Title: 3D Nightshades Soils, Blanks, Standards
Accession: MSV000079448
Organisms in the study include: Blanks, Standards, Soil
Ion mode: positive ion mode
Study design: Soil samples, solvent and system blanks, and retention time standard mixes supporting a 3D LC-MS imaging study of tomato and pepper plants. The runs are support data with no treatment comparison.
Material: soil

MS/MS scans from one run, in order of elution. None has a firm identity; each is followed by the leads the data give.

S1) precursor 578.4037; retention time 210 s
97.031/2, 124.112/3 <C8H14N+>, 126.128/2 <C8H16N+>, 127.039/4 <C6H7O3+>, 147.118/2 <C11H15+>, 159.115/3 <C12H15+>, 161.133/5 <C12H17+>, 255.210/11 <C19H27+>, 256.210/5, 273.218/2 <C19H29O+>, 435.271/5 <C25H39O6+>, 560.396/9 <C33H54NO6+ (H2O lost)>, 561.395/3, 578.404/100 <precursor>
-> [M+H]+ of C33H55NO7; probably CC1CCC2(NC1)OC1CC3C4CCC5CC(OC6OC(CO)C(O)C(O)C6O)CCC5(C)C4CCC3(C)C1C2C or a near isomer. Likely class: Steroids and steroid derivatives. Confidence 0.70.
Ranked candidates for C33H55NO7 [M+H]+: CC1CCC2(NC1)OC1CC3C4CCC5CC(OC6OC(CO)C(O)C(O)C6O)CCC5(C)C4CCC3(C)C1C2C: 70%; something else: 30%

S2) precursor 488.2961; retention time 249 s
337.247/4 <C22H34NaO+>, 338.248/3, 412.286/7, 413.273/8, 470.287/4 <C26H41NNaO5+ (H2O lost)>, 471.287/6, 488.298/100 <precursor>
-> [M+Na]+ of C26H43NO6; best candidate, uncertain: glycocholic acid, CC(CCC(=O)NCC(=O)O)C1CCC2C3C(O)CC4CC(O)CCC4(C)C3CC(O)C12C. Likely class: Steroids and steroid derivatives. Confidence 0.58.
Ranked candidates for C26H43NO6 [M+Na]+: glycocholic acid, CC(CCC(=O)NCC(=O)O)C1CCC2C3C(O)CC4CC(O)CCC4(C)C3CC(O)C12C: 58%; CC(CCC(=O)NCC(=O)O)C1CCC2C3CC(O)C4CC(O)CCC4(C)C3CC(O)C12C: 4%; something else: 38%

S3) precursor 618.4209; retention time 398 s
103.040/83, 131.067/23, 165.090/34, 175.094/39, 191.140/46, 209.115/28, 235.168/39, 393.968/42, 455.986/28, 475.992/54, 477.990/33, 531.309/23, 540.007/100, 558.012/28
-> Best ion formula, uncertain: C32H60NO10+. The call may need more than this one scan. Some main peaks are unassigned, so the spectrum may be mixed.

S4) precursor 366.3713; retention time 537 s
284.294/100 <C18H38NO+ (C6H10 lost)>, 285.297/19, 286.300/4, 366.371/63 <precursor>
-> C24H48NO+; most likely C24H47NO as [M+H]+. No structure assigned. A better scan would help confirm this. Confidence 0.91.
Ranked candidates for C24H47NO [M+H]+: N-cyclohexyloctadecanamide, CCCCCCCCCCCCCCCCCC(=O)NC1CCCCC1: 42%; 2-heptadecyl-4,6,6-trimethyl-4,5-dihydro-1,3-oxazine, CCCCCCCCCCCCCCCCCC1=NC(C)CC(C)(C)O1: 3%; something else: 55%

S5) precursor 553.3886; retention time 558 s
263.198/7, 313.179/100 <C15H30NaO3S+>, 314.183/18, 315.175/5, 553.389/54 <precursor>
-> C30H58NaO5S+; most likely C30H58O5S as [M+Na]+. No structure assigned. Confidence 0.71.
Ranked candidates for C30H58O5S [M+Na]+: Didodecyl 3,3'-sulphinylbispropionate, CCCCCCCCCCCCOC(=O)CC[S+]([O-])CCC(=O)OCCCCCCCCCCCC: 37%; something else: 63%

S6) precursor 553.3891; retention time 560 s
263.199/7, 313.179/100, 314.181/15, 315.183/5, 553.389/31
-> C30H58NaO5S+; most likely C30H58O5S as [M+Na]+. No structure assigned. Confidence 0.71.
Ranked candidates for C30H58O5S [M+Na]+: Didodecyl 3,3'-sulphinylbispropionate, CCCCCCCCCCCCOC(=O)CC[S+]([O-])CCC(=O)OCCCCCCCCCCCC: 37%; something else: 63%

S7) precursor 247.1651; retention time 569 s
107.063/10, 124.087/100 <C6H10N3+>, 125.089/15, 148.087/27 <C8H10N3+ (C4H9N3 lost)>, 165.112/16 <C8H13N4+ (C4H6N2 lost)>, 189.113/5 <C10H13N4+ (C2H6N2 lost)>, 206.136/9, 247.167/5 <precursor>
-> Best ion formula, uncertain: C12H19N6+. Confidence 0.74.
